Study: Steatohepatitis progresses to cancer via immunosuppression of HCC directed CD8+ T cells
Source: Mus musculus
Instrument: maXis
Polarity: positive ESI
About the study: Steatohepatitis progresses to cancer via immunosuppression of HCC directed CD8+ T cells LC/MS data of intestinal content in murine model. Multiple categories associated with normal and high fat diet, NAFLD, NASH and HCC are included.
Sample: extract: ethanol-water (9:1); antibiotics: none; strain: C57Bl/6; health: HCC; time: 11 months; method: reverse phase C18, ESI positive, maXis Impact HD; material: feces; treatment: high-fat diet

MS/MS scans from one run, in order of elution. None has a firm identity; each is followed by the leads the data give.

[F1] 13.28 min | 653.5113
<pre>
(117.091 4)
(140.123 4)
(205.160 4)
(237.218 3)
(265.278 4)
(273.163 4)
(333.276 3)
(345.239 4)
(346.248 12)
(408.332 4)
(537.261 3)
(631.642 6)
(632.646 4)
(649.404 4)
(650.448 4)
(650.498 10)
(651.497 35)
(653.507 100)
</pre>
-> Small ions: 117.091 C6H13O2+.

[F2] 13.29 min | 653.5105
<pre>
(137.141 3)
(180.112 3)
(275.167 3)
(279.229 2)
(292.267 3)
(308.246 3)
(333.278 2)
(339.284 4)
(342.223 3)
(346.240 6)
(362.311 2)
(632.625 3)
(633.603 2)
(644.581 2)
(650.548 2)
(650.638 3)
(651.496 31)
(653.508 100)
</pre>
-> Best ion formula, uncertain: C40H70NaO5+.

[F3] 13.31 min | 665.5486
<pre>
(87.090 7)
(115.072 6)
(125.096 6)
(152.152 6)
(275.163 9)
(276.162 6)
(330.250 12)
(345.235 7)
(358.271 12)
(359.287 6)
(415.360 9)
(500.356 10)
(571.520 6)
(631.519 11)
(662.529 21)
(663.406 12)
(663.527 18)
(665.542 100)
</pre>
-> Small ions: 125.096 C8H13O+.

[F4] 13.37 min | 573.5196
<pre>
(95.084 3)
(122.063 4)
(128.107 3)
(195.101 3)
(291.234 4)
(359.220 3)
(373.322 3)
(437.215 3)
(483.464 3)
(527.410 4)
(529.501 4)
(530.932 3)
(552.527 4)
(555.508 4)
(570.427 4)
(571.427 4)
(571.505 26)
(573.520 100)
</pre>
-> Tentative formulas, best first: C33H69N2O5+ (31% of fragment height). Mass differences fit H2O to 555.508. Small ions: 128.107 C7H14NO+.

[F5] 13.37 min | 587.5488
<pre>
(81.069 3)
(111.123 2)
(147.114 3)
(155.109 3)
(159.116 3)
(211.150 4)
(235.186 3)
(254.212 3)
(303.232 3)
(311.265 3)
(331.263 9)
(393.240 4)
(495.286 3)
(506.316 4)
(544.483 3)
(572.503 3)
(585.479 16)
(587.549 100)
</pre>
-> The ion is C36H72N2NaO2+. This ion alone may not settle the call.

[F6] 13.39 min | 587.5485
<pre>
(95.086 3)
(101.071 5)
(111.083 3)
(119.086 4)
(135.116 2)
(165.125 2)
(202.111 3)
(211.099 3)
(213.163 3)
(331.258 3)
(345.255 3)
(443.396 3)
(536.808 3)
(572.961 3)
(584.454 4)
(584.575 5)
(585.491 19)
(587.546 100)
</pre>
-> The ion is C36H72N2NaO2+. This ion alone may not settle the call.

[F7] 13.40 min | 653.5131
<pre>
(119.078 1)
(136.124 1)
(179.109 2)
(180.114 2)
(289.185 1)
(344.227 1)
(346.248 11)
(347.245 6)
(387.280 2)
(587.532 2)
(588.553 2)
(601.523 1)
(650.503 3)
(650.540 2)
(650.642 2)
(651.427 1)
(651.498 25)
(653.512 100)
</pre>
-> Tentative formulas, best first: C34H73N2O7S+ (60% of fragment height).

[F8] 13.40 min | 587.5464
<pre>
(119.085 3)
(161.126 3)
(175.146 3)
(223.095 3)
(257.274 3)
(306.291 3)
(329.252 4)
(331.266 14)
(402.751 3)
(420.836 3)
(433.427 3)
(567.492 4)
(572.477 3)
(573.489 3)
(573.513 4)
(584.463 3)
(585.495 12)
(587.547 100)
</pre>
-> Best ion formula, uncertain: C36H72N2NaO2+. This ion alone may not settle the call.

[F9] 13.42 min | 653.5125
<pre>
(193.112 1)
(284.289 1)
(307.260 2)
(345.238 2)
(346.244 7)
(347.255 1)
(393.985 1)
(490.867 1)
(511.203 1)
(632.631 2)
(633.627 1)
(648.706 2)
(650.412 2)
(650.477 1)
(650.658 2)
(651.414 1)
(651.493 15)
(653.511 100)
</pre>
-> Tentative formulas, best first: C34H73N2O7S+ (45% of fragment height).

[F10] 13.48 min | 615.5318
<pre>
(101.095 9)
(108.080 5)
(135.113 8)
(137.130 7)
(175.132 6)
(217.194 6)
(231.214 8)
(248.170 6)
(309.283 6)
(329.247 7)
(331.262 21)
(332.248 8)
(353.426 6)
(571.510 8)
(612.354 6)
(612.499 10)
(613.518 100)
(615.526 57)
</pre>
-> Tentative formulas, best first: C40H71O4+ (46% of fragment height). Small ions: 108.080 C7H10N+.

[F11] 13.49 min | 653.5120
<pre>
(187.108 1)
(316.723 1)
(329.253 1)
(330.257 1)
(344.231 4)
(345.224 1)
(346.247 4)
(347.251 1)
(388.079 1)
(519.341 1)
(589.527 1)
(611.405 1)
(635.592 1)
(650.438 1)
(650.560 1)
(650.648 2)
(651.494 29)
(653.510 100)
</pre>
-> Best ion formula, uncertain: C40H70NaO5+. This ion alone may not settle the call.

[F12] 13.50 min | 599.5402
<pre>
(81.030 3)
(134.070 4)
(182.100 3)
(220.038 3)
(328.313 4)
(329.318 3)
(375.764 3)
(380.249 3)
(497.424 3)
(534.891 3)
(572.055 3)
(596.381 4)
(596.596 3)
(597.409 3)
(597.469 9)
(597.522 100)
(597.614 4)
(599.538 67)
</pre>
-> Tentative formulas, best first: C40H71O3+ (34% of fragment height).

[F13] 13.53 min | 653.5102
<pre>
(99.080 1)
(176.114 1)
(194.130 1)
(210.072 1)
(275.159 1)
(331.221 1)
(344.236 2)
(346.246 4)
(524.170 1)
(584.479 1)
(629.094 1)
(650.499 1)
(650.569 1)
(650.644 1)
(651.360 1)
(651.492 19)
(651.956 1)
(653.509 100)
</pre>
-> Best ion formula, uncertain: C40H70NaO5+. This ion alone may not settle the call.

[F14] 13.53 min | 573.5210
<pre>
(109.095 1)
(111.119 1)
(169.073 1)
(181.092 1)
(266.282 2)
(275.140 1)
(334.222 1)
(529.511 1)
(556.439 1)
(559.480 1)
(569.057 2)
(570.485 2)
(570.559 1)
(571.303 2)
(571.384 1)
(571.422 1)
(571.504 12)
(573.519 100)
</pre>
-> Best ion formula, uncertain: C36H70NaO3+. This ion alone may not settle the call.

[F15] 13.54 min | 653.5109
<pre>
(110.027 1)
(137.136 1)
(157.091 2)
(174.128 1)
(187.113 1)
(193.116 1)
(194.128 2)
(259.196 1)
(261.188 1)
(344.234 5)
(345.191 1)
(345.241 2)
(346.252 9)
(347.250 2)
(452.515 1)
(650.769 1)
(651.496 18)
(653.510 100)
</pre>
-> Best ion formula, uncertain: C40H70NaO5+. This ion alone may not settle the call.

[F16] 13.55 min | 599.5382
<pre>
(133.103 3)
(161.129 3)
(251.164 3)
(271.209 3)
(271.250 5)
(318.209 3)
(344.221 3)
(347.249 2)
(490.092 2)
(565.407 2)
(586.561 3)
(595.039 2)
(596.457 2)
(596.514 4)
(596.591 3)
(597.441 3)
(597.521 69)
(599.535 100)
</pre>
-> Tentative formulas, best first: C40H71O3+ (33% of fragment height).

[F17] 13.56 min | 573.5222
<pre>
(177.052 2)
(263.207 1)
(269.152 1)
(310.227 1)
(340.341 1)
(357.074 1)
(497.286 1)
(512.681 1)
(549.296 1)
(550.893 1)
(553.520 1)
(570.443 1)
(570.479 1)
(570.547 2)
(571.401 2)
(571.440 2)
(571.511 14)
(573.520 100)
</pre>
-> Best ion formula, uncertain: C36H70NaO3+. This ion alone may not settle the call.

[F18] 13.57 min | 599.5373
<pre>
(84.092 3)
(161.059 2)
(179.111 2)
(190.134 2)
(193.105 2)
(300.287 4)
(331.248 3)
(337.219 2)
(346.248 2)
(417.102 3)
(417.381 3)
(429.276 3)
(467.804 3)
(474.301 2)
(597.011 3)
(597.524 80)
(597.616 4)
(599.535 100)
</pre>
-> Tentative formulas, best first: C40H71O3+ (30% of fragment height).

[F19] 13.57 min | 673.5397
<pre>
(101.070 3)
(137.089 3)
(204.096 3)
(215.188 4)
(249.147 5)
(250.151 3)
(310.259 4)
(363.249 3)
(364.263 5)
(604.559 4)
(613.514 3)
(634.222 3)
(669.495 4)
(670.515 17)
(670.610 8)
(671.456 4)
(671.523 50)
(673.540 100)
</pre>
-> Best ion formula, uncertain: C42H73O6+.

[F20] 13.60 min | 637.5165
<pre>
(95.083 1)
(181.152 1)
(255.239 1)
(273.175 2)
(330.251 22)
(331.259 5) "C20H36NaO2+"
(357.278 1)
(504.667 1)
(533.664 1)
(585.659 1)
(611.246 1)
(617.561 1)
(623.148 1)
(634.449 2)
(634.516 2)
(635.138 1)
(635.501 5)
(637.516 100) "C40H70NaO4+ (precursor)"
</pre>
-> Best ion formula, uncertain: C40H70NaO4+. This ion alone may not settle the call. (p = 0.75)

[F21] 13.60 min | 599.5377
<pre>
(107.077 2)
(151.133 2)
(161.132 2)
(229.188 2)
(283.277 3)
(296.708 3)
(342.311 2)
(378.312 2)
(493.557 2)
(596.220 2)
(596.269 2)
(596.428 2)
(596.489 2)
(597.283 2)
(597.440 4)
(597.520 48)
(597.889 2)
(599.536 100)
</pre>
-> Tentative formulas, best first: C40H71O3+ (32% of fragment height).

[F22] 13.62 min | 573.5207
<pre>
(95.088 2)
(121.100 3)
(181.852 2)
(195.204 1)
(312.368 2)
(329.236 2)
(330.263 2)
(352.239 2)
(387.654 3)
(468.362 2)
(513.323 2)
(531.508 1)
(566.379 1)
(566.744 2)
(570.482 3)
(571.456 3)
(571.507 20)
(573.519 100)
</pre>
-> Best ion formula, uncertain: C36H70NaO3+. This ion alone may not settle the call.

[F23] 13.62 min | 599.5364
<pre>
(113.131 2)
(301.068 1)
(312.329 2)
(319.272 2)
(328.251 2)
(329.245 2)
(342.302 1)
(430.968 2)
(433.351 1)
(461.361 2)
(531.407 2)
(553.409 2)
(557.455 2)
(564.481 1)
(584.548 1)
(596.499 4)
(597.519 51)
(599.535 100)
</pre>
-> Tentative formulas, best first: C35H71N2O5+ (36% of fragment height).

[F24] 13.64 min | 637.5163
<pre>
(137.978 2)
(149.151 2)
(206.134 2)
(207.191 2)
(273.175 2)
(273.195 2)
(309.269 2)
(330.254 34) "C22H34O2+•"
(331.256 8)
(505.945 2)
(618.546 2)
(634.424 3)
(634.487 2)
(634.524 5)
(635.139 2)
(635.435 4)
(635.499 3)
(637.514 100) "C40H70NaO4+ (precursor)"
</pre>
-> Best ion formula, uncertain: C40H70NaO4+. This ion alone may not settle the call. (p = 0.80)

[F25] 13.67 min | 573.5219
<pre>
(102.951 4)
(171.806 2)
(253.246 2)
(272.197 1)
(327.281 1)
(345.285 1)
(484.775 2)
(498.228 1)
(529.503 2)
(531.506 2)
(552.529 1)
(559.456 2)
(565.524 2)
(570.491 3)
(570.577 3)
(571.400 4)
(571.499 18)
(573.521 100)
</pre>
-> Best ion formula, uncertain: C36H70NaO3+. This ion alone may not settle the call.
